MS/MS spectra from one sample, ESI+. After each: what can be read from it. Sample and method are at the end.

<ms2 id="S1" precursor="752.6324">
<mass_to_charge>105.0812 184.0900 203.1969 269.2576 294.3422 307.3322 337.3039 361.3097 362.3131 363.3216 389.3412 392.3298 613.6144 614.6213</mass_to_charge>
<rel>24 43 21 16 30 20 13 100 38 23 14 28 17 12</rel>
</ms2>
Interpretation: No confident match or formula. Eluted at 767 s.

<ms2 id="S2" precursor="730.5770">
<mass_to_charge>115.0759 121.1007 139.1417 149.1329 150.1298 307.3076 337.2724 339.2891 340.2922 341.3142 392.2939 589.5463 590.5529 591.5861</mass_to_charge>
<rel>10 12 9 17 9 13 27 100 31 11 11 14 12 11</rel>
<ann>"C6H11O2+" "C9H13+" "" "C11H17+" "" "" "C21H37O3+" "C21H39O3+" "" "" "" "" "" ""</ann>
</ms2>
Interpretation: Likely formula C41H77O7P ([M+NH4]+, ion C41H81NO7P+). Class: Glycerophospholipids. (p = 0.81). Eluted at 789 s.

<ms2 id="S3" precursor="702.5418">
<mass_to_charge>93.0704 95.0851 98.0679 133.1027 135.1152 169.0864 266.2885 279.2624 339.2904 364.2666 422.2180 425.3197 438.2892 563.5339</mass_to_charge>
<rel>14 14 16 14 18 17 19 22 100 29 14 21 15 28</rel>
<ann>"C7H9+" "C7H11+" "" "" "C10H15+" "C9H13O3+" "" "" "C21H39O3+" "" "" "C25H46O3P+" "" ""</ann>
</ms2>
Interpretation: Likely formula C39H73O7P ([M+NH4]+, ion C39H77NO7P+). Class: Glycerophospholipids. (p = 0.81). Eluted at 790 s.

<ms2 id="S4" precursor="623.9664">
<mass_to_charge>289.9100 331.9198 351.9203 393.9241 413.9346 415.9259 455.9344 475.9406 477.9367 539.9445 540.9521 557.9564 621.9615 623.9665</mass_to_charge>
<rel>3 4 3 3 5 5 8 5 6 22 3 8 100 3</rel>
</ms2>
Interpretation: Likely inorganic or metal-containing ion. (p = 0.80). Eluted at 801 s.

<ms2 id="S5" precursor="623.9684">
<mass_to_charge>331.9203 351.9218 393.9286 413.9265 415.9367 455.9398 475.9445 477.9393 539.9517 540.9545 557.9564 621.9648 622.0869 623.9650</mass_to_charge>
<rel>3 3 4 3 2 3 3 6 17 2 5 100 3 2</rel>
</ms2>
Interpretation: Likely inorganic or metal-containing ion. (p = 0.80). Eluted at 809 s.

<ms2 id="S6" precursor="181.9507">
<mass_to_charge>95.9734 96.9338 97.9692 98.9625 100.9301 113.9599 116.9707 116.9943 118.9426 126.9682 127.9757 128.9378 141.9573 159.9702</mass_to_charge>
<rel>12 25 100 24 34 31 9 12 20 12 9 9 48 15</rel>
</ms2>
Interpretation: Likely inorganic or metal-containing ion. (p = 0.80). Eluted at 990 s.

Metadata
Species: Homo sapiens
Acquired on: maXis
Study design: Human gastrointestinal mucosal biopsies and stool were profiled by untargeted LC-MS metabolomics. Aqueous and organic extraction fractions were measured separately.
Method: organic extract, maXis
Material: gastrointestinal mucosal biopsy or stool
Data set: Human dataset
